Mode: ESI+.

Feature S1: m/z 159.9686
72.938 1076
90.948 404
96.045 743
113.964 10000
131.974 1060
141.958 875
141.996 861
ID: Reads as inorganic or metal-containing ion. tR 3.2 min.

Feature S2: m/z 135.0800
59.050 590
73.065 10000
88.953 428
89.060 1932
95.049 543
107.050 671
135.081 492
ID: Fragment formulas: 107.050 C7H7O+, 95.049 C6H7O+, 59.050 C3H7O+. The ion is C9H11O+. tR 3.3 min.

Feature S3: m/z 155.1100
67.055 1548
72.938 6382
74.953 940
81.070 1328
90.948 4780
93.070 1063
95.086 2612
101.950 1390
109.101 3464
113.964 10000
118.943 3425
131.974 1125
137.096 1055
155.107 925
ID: No confident match or formula. tR 3.3 min.

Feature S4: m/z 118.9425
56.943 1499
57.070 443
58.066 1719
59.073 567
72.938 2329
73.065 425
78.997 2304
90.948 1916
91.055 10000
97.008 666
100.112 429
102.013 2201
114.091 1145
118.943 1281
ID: Neutral losses: CO to 90.948, CH2O2 to 72.938. tR 3.3 min.

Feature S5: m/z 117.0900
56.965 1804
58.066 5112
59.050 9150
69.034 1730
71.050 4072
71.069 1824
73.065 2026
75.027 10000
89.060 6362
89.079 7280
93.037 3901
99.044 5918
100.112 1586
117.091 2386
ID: Neutral losses: C2H4 to 89.060, C2H6O to 71.050. Fragments: 89.060 C4H9O2+, 71.050 C4H7O+, 59.050 C3H7O+. The ion is C6H13O2+. Some main peaks are unassigned, so the spectrum may be mixed. tR 3.4 min.

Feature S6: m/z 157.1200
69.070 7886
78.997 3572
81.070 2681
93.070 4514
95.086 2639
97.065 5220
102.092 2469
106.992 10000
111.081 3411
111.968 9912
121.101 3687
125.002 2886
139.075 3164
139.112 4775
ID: The ion is C9H17O2+. tR 3.3 min.

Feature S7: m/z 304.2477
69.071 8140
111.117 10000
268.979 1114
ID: Tentatively 2,2,4-Trimethyl-1,3-pentadienol diisobutyrate, CC(C)C(=O)OCC(C)(C)C(OC(=O)C(C)C)C(C)C (C16H30O4, [M+NH4]+). Class: Carboxylic acids and derivatives. tR 3.2 min.
Structure candidates for C16H30O4 [M+NH4]+, most likely first: 2,2,4-Trimethyl-1,3-pentadienol diisobutyrate, CC(C)C(=O)OCC(C)(C)C(OC(=O)C(C)C)C(C)C: 65% | (3-butanoyloxy-2,2,4-trimethylpentyl) butanoate, CCCC(=O)OCC(C)(C)C(OC(=O)CCC)C(C)C: 4% | something else: 31%

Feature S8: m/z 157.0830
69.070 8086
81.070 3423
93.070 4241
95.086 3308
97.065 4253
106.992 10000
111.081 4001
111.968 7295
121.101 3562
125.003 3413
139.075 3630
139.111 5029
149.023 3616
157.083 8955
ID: Tentative composition C6H14NaO3+. This ion alone may not settle the call. Some main peaks are unassigned, so the spectrum may be mixed. tR 3.3 min.

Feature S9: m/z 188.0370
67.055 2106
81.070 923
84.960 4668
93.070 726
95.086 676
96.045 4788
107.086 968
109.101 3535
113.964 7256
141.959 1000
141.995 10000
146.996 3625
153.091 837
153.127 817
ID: Neutral losses: C2H6O to 141.995. Peaks explained: 141.995 C5H4NO2S+, 113.964 C3NO2S+, 96.045 C5H6NO+, 93.070 C7H9+, 81.070 C6H9+, 67.055 C5H7+. Tentative composition C7H10NO3S+. tR 3.2 min.

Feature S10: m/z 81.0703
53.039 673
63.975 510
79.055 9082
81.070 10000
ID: The ion is C6H9+. This scan alone may not settle the call. tR 3.4 min.

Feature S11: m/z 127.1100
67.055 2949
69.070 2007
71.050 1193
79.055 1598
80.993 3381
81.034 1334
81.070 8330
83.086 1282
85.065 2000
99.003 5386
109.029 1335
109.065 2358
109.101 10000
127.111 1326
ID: Ion C8H15O+, likely [M+H]+ of C8H14O; structure open. tR 3.3 min.

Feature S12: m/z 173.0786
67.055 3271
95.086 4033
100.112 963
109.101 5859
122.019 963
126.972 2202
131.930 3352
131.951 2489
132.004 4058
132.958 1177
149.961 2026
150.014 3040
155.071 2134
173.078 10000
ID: Tentative composition C6H14NaO4+. This ion alone may not settle the call. Some main peaks are unassigned, so the spectrum may be mixed. tR 3.2 min.

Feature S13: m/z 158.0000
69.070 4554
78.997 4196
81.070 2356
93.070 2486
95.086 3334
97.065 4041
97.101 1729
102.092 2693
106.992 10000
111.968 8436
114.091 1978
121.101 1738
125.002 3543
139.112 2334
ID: No annotation. tR 3.2 min.

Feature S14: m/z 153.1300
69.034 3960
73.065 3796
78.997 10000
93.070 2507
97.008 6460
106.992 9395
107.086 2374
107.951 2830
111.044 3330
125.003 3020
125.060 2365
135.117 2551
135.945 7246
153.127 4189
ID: Peaks explained: 135.117 C10H15+, 107.086 C8H11+, 93.070 C7H9+, 73.065 C4H9O+, 69.034 C4H5O+. The ion is C10H17O+. Some main peaks are unassigned, so the spectrum may be mixed. tR 3.3 min.

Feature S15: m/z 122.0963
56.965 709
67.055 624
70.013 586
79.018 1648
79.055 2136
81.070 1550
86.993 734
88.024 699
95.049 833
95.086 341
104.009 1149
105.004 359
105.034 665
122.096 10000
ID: Neutral losses: HCN to 95.086. The ion is C8H12N+. This scan alone may not settle the call. tR 3.4 min.

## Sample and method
The study covers: Bacteria, Fungi
Instrument: Q Exactive Plus
Preparation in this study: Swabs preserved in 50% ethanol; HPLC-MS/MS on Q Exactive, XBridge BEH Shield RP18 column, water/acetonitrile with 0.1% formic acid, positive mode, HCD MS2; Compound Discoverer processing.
Material: building material coupon swab
Setting: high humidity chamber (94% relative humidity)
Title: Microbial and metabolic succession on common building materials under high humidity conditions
